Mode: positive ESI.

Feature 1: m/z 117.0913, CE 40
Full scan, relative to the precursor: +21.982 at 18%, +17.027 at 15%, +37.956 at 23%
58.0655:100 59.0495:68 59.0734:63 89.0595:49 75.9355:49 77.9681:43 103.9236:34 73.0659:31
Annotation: Ion formula probably C6H13O2+. Observed at 5.2 min.

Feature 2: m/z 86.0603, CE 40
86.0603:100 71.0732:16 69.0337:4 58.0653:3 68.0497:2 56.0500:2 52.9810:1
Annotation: Ion C4H8NO+, likely [M+H]+ of C4H7NO; structure open. The spectrum may be mixed. Observed at 5.3 min.

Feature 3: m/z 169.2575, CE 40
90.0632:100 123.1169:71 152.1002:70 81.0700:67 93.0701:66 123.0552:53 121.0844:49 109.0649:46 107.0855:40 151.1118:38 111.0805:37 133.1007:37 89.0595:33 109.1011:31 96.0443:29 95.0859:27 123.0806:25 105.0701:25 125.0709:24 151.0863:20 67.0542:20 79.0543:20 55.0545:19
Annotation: Unknown. The spectrum may be mixed. Observed at 5.3 min.

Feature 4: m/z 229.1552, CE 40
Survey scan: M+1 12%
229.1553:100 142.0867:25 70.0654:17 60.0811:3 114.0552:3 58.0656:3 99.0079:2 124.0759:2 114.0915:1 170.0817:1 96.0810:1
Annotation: Tentatively Tmap, CC(C(=O)N1CCCC1C(=O)[O-])[N+](C)(C)C (C11H21N2O3, [M]+). Observed at 5.3 min.
Possible structures for C11H20N2O3 [M]+ (probability): Tmap, CC(C(=O)N1CCCC1C(=O)[O-])[N+](C)(C)C, p=0.70; something else, p=0.30
Peak assignments: m/z 58.0656 C3H8N+; m/z 60.0811 C3H10N+; m/z 70.0654 C4H8N+; m/z 99.0079 C4H3O3+; m/z 114.0552 C5H8NO2+; m/z 114.0915 C6H12NO+; m/z 124.0759 C7H10NO+; m/z 142.0867 C7H12NO2+ (C4H9NO lost); m/z 170.0817 C8H12NO3+ (C3H9N lost); m/z 229.1553 precursor

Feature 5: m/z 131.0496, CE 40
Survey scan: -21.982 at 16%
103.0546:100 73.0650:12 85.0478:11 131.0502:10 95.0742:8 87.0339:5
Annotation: Ion C9H7O+, likely [M+H]+ of C9H6O; structure open. Observed at 5.3 min.
Peak assignments: m/z 103.0546 C8H7+ (CO lost); m/z 131.0502 precursor

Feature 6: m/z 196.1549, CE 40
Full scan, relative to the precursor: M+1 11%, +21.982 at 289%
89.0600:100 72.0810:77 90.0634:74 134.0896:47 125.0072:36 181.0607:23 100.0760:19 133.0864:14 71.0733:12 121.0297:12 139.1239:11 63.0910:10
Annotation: Ion formula probably C8H22NO4+. This spectrum alone may not be enough to confirm it. Observed at 5.3 min.
Peak assignments: m/z 89.0600 C4H9O2+; m/z 133.0864 C6H13O3+ (C2H9NO lost)

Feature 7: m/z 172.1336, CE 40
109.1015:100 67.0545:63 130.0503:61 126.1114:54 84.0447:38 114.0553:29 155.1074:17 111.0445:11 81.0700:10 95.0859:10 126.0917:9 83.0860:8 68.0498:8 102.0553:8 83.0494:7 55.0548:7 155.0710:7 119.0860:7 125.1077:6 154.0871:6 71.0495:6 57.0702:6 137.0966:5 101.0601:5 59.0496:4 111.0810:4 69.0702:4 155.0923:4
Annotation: Ion formula probably C9H18NO2+. This scan alone may not settle the call. The spectrum may be mixed. Observed at 5.3 min.
Peak assignments: m/z 55.0548 C4H7+; m/z 57.0702 C4H9+; m/z 59.0496 C3H7O+; m/z 67.0545 C5H7+; m/z 68.0498 C4H6N+; m/z 69.0702 C5H9+; m/z 71.0495 C4H7O+; m/z 81.0700 C6H9+ (C3H9NO2 lost); m/z 83.0494 C5H7O+ (C4H11NO lost); m/z 83.0860 C6H11+ (C3H7NO2 lost); m/z 84.0447 C4H6NO+ (C5H12O lost); m/z 95.0859 C7H11+ (C2H7NO2 lost); m/z 101.0601 C5H9O2+ (C4H9N lost); m/z 102.0553 C4H8NO2+ (C5H10 lost); m/z 109.1015 C8H13+ (CH5NO2 lost); m/z 111.0810 C7H11O+ (C2H7NO lost); m/z 114.0553 C5H8NO2+ (C4H10 lost); m/z 119.0860 C9H11+ (2 H2O + NH3 lost); m/z 126.0917 C7H12NO+ (C2H6O lost); m/z 137.0966 C9H13O+ (H2O + NH3 lost); m/z 155.1074 C9H15O2+ (NH3 lost)

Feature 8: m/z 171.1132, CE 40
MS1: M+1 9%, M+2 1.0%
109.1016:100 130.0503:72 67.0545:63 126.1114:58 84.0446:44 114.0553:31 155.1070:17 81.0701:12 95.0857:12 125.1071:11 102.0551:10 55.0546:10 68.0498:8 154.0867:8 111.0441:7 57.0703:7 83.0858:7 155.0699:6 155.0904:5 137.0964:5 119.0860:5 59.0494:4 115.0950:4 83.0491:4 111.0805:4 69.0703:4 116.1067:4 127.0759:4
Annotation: Ion formula probably C8H15N2O2+. Observed at 5.3 min.

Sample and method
Mass spectrometer: Thermo Q Exactive HF-X Orbitrap
Method: positive ion data-dependent MS/MS
Run type: pooled QC
This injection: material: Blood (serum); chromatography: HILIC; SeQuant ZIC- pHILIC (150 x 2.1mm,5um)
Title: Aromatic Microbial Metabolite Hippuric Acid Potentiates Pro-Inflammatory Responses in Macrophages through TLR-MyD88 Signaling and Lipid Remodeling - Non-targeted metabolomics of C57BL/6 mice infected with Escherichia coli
